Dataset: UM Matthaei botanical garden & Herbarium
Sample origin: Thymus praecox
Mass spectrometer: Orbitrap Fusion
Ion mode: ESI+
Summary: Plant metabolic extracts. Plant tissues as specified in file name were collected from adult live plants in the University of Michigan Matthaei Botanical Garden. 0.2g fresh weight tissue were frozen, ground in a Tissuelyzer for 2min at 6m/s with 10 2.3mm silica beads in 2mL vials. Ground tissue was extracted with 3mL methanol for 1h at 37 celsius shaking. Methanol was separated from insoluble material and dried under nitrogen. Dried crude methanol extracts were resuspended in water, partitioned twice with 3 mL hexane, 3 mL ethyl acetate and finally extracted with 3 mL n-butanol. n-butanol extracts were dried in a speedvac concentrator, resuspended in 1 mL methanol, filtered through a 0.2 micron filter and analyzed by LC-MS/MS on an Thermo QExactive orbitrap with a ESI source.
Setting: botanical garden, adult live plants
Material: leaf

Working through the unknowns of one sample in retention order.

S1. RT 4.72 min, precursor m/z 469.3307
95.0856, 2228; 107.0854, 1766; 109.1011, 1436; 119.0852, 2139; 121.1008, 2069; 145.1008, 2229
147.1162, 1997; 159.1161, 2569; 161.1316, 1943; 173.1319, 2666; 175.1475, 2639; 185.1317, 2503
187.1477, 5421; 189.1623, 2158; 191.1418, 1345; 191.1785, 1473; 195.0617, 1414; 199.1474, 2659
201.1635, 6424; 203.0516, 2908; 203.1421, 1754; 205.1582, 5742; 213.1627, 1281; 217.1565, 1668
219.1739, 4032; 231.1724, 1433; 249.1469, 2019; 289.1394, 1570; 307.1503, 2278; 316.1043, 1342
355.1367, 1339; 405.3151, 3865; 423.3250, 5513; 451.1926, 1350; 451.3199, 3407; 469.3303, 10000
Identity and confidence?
Ion formula C30H45O4+; adduct and structure open.

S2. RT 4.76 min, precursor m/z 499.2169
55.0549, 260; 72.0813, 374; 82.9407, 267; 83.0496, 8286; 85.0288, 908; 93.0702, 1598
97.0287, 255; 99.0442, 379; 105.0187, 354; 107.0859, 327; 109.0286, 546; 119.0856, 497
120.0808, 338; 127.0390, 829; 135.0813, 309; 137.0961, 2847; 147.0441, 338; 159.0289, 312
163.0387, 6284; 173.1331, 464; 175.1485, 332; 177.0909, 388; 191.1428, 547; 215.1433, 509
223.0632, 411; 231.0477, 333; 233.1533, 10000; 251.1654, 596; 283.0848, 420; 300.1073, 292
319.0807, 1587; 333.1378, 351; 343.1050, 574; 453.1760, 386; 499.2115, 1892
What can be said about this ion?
Likely formula C24H34O11 ([M+H]+, ion C24H35O11+). Estimated probability 0.73.
Peak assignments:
  251.1654 C15H23O3+
  233.1533 C15H21O2+
  215.1433 C15H19O+
  191.1428 C13H19O+
  173.1331 C13H17+
  163.0387 C9H7O3+
  137.0961 C9H13O+
  127.0390 C6H7O3+
  119.0856 C9H11+
  109.0286 C6H5O2+
  93.0702 C7H9+
  85.0288 C4H5O2+
  83.0496 C5H7O+

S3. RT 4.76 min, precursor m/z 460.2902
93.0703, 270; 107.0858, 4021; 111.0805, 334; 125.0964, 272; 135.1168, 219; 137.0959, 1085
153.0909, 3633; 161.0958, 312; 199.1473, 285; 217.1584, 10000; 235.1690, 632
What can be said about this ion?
Tentative composition C23H42NO8+. Estimated probability 0.51.
Peak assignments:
  235.1690 C15H23O2+
  217.1584 C15H21O+
  153.0909 C9H13O2+
  137.0959 C9H13O+
  107.0858 C8H11+

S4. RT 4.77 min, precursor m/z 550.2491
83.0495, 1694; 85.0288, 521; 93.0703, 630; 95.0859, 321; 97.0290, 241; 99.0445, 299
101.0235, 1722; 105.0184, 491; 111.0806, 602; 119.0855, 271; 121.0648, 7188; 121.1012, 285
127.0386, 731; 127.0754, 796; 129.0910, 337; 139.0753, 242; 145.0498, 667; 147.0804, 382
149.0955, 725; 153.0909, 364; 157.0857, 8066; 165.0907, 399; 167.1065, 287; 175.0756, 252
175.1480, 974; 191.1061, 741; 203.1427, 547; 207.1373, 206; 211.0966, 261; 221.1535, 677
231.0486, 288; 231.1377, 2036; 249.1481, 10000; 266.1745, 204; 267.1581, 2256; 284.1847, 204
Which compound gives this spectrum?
Likely formula C24H36O13 ([M+NH4]+, ion C24H40NO13+). Estimated probability 0.99.
Peak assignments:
  231.1377 C15H19O2+
  221.1535 C14H21O2+
  203.1427 C14H19O+
  175.1480 C13H19+
  157.0857 C8H13O3+
  149.0955 C10H13O+
  145.0498 C6H9O4+
  127.0754 C7H11O2+
  127.0386 C6H7O3+
  121.0648 C8H9O+
  111.0806 C7H11O+
  105.0184 C3H5O4+
  101.0235 C4H5O3+
  93.0703 C7H9+
  85.0288 C4H5O2+
  83.0495 C5H7O+

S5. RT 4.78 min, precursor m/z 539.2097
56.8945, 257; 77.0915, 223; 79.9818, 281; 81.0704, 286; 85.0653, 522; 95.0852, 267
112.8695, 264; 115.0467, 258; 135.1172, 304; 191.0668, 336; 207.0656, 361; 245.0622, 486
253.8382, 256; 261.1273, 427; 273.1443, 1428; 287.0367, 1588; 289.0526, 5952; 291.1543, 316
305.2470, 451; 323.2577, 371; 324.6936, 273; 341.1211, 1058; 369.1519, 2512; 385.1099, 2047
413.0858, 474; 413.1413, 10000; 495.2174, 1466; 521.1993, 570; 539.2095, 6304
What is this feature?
Tentative composition C24H36NaO12+. Estimated probability 0.64.
Peak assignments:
  539.2095 precursor
  521.1993 C24H34NaO11+ (H2O lost)
  413.1413 C17H26NaO10+ (C7H10O2 lost)
  369.1519 C16H26NaO8+ (C8H10O4 lost)
  341.1211 C14H22NaO8+ (C10H14O4 lost)
  289.0526 C9H14NaO9+
  261.1273 C19H17O+
  85.0653 C5H9O+

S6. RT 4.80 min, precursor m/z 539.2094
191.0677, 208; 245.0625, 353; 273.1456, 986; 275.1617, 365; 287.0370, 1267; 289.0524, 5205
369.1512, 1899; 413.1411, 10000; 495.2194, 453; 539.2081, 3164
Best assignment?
Tentative composition C24H36NaO12+.

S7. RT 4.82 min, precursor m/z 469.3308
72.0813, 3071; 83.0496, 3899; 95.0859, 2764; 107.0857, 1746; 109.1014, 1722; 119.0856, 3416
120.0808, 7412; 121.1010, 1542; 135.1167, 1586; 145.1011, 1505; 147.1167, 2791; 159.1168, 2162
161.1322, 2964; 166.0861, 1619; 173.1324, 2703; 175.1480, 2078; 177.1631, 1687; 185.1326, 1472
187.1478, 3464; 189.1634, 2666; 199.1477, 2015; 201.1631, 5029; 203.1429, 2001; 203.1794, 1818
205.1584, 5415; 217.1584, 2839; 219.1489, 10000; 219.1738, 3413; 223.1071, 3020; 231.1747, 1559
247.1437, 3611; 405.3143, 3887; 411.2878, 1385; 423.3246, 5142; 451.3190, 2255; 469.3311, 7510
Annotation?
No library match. Formula: undetermined. Fragments with one fitting formula: 173.1324 C13H17+, 159.1168 C12H15+, 147.1167 C11H15+, 145.1011 C11H13+, 135.1167 C10H15+, 121.1010 C9H13+, 120.0808 C8H10N+, 119.0856 C9H11+, 109.1014 C8H13+, 107.0857 C8H11+, 95.0859 C7H11+, 83.0496 C5H7O+, 72.0813 C4H10N+.

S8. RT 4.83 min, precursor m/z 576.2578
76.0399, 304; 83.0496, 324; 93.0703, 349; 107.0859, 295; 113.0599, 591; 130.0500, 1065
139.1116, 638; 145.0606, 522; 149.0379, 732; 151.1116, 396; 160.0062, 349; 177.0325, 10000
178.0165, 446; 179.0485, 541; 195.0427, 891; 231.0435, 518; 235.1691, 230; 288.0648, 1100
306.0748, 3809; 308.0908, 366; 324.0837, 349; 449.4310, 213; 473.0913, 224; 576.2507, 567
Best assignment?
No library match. Formula: undetermined. Fragments with one fitting formula: 145.0606 C5H9N2O3+, 130.0500 C5H8NO3+, 113.0599 C6H9O2+.

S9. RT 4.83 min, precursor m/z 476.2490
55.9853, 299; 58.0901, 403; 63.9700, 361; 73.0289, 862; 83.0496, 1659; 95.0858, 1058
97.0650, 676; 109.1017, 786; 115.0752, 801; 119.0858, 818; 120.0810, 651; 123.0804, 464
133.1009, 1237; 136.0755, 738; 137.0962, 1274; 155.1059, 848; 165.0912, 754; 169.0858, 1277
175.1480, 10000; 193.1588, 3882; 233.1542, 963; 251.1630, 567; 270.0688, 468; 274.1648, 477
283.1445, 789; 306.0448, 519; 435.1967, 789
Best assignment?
Likely formula C22H34O10 ([M+NH4]+, ion C22H38NO10+). Estimated probability 0.89.
Possible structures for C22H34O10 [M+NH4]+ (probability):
  CC1=CC(=O)CC(C)(C)C1CCC(C)OC1OC(COC(=O)CC(=O)O)C(O)C(O)C1O 25%
  not listed 75%
Peak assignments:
  274.1648 C13H24NO5+
  233.1542 C15H21O2+
  193.1588 C13H21O+
  175.1480 C13H19+
  169.0858 C9H13O3+
  165.0912 C10H13O2+
  137.0962 C9H13O+
  133.1009 C10H13+
  123.0804 C8H11O+
  119.0858 C9H11+
  115.0752 C6H11O2+
  109.1017 C8H13+
  97.0650 C6H9O+
  95.0858 C7H11+
  83.0496 C5H7O+
  73.0289 C3H5O2+

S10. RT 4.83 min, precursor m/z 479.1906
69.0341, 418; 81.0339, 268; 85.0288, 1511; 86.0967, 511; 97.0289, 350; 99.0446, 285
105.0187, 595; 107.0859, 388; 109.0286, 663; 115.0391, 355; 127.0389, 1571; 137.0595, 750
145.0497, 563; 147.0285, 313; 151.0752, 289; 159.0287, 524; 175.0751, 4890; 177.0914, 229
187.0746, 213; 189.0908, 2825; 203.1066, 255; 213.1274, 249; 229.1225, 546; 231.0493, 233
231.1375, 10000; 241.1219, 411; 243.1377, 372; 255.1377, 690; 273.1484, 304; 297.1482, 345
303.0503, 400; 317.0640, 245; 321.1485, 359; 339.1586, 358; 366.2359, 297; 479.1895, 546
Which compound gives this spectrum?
Ion formula C24H31O10+; adduct and structure open. Estimated probability 0.93.
Peak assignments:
  479.1895 precursor
  255.1377 C17H19O2+
  229.1225 C15H17O2+
  189.0908 C12H13O2+
  175.0751 C11H11O2+
  159.0287 C6H7O5+
  145.0497 C6H9O4+
  137.0595 C8H9O2+
  127.0389 C6H7O3+
  109.0286 C6H5O2+
  105.0187 C3H5O4+
  85.0288 C4H5O2+
  69.0341 C4H5O+

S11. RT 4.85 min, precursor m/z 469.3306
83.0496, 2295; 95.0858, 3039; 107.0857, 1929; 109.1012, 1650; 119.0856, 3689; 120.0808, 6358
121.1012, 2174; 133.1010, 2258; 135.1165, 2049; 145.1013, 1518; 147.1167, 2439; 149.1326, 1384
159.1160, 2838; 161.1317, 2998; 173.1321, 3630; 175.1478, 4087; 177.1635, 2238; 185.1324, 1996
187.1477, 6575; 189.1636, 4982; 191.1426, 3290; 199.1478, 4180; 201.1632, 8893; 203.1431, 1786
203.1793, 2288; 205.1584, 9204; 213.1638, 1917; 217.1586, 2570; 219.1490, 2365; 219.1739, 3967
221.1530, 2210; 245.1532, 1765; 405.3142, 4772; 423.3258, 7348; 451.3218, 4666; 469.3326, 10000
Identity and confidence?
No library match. Formula: undetermined. Neutral losses: H2O to 451.3218, CH2O2 to 423.3258. Fragments with one fitting formula: 149.1326 C11H17+, 147.1167 C11H15+, 145.1013 C11H13+, 135.1165 C10H15+, 133.1010 C10H13+, 121.1012 C9H13+, 120.0808 C8H10N+, 119.0856 C9H11+, 109.1012 C8H13+, 107.0857 C8H11+, 95.0858 C7H11+, 83.0496 C5H7O+.

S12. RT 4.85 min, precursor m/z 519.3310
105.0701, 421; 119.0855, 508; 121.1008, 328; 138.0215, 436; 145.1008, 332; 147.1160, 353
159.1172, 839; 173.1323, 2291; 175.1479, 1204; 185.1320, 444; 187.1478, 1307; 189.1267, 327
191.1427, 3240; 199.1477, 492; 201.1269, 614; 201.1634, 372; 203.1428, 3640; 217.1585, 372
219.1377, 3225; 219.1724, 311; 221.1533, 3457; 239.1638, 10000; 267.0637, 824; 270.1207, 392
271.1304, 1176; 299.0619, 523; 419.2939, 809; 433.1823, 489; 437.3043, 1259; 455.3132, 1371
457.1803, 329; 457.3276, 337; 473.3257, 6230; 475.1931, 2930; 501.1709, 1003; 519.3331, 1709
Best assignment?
Likely formula C30H46O7 ([M+H]+, ion C30H47O7+). Estimated probability 0.87.
Peak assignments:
  519.3331 precursor
  473.3257 C29H45O5+ (CH2O2 lost)
  419.2939 C29H39O2+ (CH8O5 lost)
  221.1533 C14H21O2+
  219.1377 C14H19O2+
  203.1428 C14H19O+
  199.1477 C15H19+
  191.1427 C13H19O+
  187.1478 C14H19+
  185.1320 C14H17+
  175.1479 C13H19+
  173.1323 C13H17+
  159.1172 C12H15+
  119.0855 C9H11+
  105.0701 C8H9+

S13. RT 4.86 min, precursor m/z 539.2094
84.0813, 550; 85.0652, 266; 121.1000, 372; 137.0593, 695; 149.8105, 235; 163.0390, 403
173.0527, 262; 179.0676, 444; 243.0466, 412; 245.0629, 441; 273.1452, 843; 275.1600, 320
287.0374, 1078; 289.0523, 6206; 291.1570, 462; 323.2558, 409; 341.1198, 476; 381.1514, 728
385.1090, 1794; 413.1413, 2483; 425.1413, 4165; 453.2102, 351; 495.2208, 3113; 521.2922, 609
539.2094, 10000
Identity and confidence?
Tentative composition C24H36NaO12+. Estimated probability 0.81.
Peak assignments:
  539.2094 precursor
  495.2208 C23H36NaO10+ (CO2 lost)
  453.2102 C21H34NaO9+ (C3H2O3 lost)
  425.1413 C18H26NaO10+ (C6H10O2 lost)
  413.1413 C17H26NaO10+ (C7H10O2 lost)
  291.1570 C15H24NaO4+
  287.0374 C9H12NaO9+
  245.0629 C8H14NaO7+
  179.0676 C8H12NaO3+
  163.0390 C9H7O3+
  137.0593 C8H9O2+
  85.0652 C5H9O+

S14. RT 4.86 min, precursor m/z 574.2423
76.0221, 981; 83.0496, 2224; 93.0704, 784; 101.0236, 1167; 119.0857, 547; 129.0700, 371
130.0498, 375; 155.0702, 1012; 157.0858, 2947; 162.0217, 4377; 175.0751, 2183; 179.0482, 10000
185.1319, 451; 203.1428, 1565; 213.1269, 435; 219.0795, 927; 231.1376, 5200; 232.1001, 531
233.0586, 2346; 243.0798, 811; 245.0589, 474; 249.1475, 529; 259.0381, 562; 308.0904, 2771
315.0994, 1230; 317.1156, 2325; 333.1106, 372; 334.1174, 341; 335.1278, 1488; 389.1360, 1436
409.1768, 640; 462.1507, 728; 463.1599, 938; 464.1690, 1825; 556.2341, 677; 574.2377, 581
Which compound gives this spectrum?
Likely formula C25H39N3O10S ([M+H]+, ion C25H40N3O10S+). Class: Carboxylic acids and derivatives. Estimated probability 0.85.
Peak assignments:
  574.2377 precursor
  556.2341 C25H38N3O9S+ (H2O lost)
  409.1768 C23H25N2O5+ (C2H15NO5S lost)
  335.1278 C13H23N2O6S+
  308.0904 C15H16O7+•
  203.1428 C14H19O+
  175.0751 C11H11O2+
  157.0858 C8H13O3+
  155.0702 C8H11O3+
  119.0857 C9H11+
  101.0236 C4H5O3+
  93.0704 C7H9+
  83.0496 C5H7O+
  76.0221 C2H6NS+

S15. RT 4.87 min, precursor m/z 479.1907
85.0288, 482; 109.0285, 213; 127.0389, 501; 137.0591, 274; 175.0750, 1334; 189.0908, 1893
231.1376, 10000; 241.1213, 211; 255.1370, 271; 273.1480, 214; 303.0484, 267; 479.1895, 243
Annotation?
Ion formula C24H31O10+; adduct and structure open.

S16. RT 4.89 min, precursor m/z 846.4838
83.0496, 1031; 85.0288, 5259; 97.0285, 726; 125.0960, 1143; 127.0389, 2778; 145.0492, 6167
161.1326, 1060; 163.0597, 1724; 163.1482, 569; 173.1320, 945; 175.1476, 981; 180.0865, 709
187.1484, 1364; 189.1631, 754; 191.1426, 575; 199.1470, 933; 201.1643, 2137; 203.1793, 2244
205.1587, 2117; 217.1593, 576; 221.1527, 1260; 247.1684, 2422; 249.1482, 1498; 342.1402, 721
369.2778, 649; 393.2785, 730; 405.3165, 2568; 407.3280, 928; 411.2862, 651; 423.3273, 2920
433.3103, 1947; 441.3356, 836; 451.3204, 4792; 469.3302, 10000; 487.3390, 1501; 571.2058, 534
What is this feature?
Likely formula C42H68O16 ([M+NH4]+, ion C42H72NO16+). Class: Prenol lipids. Estimated probability 0.98.
Peak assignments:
  451.3204 C30H43O3+
  441.3356 C29H45O3+
  433.3103 C30H41O2+
  423.3273 C29H43O2+
  405.3165 C29H41O+
  393.2785 C27H37O2+
  342.1402 C12H24NO10+
  249.1482 C15H21O3+
  217.1593 C15H21O+
  205.1587 C14H21O+
  203.1793 C15H23+
  201.1643 C15H21+
  191.1426 C13H19O+
  187.1484 C14H19+
  180.0865 C6H14NO5+
  173.1320 C13H17+
  163.1482 C12H19+
  163.0597 C6H11O5+
  161.1326 C12H17+
  145.0492 C6H9O4+
  127.0389 C6H7O3+
  125.0960 C8H13O+
  97.0285 C5H5O2+
  85.0288 C4H5O2+
  83.0496 C5H7O+
